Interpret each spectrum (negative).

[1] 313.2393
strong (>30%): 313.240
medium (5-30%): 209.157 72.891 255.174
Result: Ion formula C18H33O4-; adduct and structure open. This scan alone may not settle the call. RT 4.9 min. CE 30.

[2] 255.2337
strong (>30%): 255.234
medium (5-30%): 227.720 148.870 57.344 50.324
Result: Ion formula C16H31O2-; adduct and structure open. This scan alone may not settle the call. The spectrum may be mixed. RT 4.9 min. CE 30.

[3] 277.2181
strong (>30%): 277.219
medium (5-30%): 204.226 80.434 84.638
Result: Ion formula C18H29O2-; adduct and structure open. This scan alone may not settle the call. RT 4.9 min. CE 30.

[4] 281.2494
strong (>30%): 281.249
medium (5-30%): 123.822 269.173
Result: Ion formula C18H33O2-; adduct and structure open. This scan alone may not settle the call. RT 4.9 min. CE 30.

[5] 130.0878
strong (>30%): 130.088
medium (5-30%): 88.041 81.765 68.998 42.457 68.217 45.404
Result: Ion formula C6H12NO2-; adduct and structure open. This scan alone may not settle the call. RT 4.9 min. CE 30.

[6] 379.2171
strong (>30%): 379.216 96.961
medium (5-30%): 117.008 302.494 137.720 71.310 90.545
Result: Ion formula probably C18H35O6S-. This scan alone may not settle the call. RT 4.9 min. CE 30.

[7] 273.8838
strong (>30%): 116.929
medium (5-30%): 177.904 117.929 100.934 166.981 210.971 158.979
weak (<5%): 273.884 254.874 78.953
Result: Reads as inorganic or metal-containing ion. Estimated probability 0.80. RT 4.9 min. CE 30.

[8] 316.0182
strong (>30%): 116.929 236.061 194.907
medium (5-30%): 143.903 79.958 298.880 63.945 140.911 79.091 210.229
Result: Reads as inorganic or metal-containing ion. Estimated probability 0.80. RT 4.9 min. CE 30.

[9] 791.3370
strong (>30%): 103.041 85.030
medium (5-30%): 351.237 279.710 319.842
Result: Not annotated. RT 4.9 min. CE 30.

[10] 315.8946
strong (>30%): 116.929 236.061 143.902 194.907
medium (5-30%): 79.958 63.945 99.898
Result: Reads as inorganic or metal-containing ion. Estimated probability 0.80. The spectrum may be mixed. RT 4.9 min. CE 30.

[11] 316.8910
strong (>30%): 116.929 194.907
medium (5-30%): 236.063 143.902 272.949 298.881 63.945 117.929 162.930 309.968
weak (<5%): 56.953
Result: Reads as inorganic or metal-containing ion. Estimated probability 0.80. RT 5.0 min. CE 30.

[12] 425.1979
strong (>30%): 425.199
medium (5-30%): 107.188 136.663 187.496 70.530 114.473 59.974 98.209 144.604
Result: Ion formula C25H29O6-; adduct and structure open. This scan alone may not settle the call. Some main peaks are unassigned, so the spectrum may be mixed. RT 5.0 min. CE 30.

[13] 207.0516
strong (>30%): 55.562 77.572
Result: Ion formula probably C7H11O7-. This scan alone may not settle the call. Some main peaks are unassigned, so the spectrum may be mixed. RT 5.0 min. CE 30.

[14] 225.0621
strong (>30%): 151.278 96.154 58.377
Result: Ion formula C7H13O8-; adduct and structure open. This scan alone may not settle the call. Some main peaks are unassigned, so the spectrum may be mixed. RT 5.0 min. CE 30.

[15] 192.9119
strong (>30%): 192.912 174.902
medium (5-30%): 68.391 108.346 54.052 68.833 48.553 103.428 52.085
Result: Reads as inorganic or metal-containing ion. This scan alone may not settle the call. Estimated probability 0.78. RT 5.0 min. CE 30.

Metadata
Acquired on: Thermo Orbitrap Exploris 120
Treatment: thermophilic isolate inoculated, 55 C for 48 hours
Method: negative ion mode
Material: sterilized milk culture
Group: thermophile
Strain: isolate FR1
Run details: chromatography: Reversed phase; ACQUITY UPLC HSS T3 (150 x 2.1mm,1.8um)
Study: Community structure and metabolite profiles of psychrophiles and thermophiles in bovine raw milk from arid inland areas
